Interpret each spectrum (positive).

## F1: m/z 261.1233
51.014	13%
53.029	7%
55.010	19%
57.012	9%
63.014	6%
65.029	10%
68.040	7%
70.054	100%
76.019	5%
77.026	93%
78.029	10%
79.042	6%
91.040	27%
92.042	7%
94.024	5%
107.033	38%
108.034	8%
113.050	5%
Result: Best ion formula, uncertain: C14H17N2O3+. This scan alone may not settle the call. Much of the strong signal is not assigned to this ion. RT 0.9 min.

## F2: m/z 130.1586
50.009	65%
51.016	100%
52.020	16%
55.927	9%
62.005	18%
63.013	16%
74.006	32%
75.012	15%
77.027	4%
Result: Best ion formula, uncertain: C8H20N+. Much of the strong signal is not assigned to this ion. RT 1.0 min.

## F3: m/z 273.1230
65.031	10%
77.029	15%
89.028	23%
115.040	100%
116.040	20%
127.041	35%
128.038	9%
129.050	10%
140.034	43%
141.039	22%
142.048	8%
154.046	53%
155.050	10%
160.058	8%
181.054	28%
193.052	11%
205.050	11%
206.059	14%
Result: C15H17N2O3+; most likely C15H16N2O3 as [M+H]+. No structure assigned. This scan alone may not settle the call. RT 1.0 min.
Annotated peaks: 206.059: C14H8NO+ (loss of CH9NO2) | 140.034: C6H6NO3+
Structure candidates for C15H16N2O3 [M+H]+, most likely first: OCC(O)C(O)Cc1nccc2c1[nH]c1ccccc12 (in silico), p=0.10 | 4-(9H-Pyrido[3,4-b]indol-1-yl)-1,2,4-butanetriol, OCC(O)CC(O)c1nccc2c1[nH]c1ccccc12, p=0.06 | something else, p=0.84

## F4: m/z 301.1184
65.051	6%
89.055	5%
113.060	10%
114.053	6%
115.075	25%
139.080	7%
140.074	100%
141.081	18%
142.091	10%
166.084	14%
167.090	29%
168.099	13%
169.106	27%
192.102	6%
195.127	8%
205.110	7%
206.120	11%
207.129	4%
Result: Composition C16H17N2O4+; not identified further. This scan alone may not settle the call. Much of the strong signal is not assigned to this ion. RT 1.0 min.

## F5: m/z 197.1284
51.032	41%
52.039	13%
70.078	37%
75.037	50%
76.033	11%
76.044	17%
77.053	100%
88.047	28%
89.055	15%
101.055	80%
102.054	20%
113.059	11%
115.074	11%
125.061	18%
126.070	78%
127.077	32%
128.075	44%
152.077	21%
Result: Best ion formula, uncertain: C10H17N2O2+. This scan alone may not settle the call. Much of the strong signal is not assigned to this ion. RT 1.0 min.

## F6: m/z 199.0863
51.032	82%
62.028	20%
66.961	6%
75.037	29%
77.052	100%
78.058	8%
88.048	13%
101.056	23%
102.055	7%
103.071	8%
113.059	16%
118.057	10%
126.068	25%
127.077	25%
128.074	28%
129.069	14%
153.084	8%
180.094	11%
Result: Composition C12H11N2O+; not identified further. This scan alone may not settle the call. Much of the strong signal is not assigned to this ion. RT 1.0 min.

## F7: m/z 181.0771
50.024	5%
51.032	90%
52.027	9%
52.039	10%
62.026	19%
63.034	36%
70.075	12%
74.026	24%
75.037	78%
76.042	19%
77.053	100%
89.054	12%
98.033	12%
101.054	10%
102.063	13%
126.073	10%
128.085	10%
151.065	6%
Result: Best ion formula, uncertain: C12H9N2+. This scan alone may not settle the call. Much of the strong signal is not assigned to this ion. RT 1.0 min.

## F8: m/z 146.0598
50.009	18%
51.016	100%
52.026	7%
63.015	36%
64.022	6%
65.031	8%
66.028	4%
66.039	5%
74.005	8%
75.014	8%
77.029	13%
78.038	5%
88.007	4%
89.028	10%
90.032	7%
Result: Composition C9H8NO+; not identified further. Much of the strong signal is not assigned to this ion. RT 1.0 min.

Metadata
Organism or sample type: Antarctic bacteria
Acquired on: Agilent QTOF
Treatment: lipopolysaccharide (LPS)
Medium: IMA
Project: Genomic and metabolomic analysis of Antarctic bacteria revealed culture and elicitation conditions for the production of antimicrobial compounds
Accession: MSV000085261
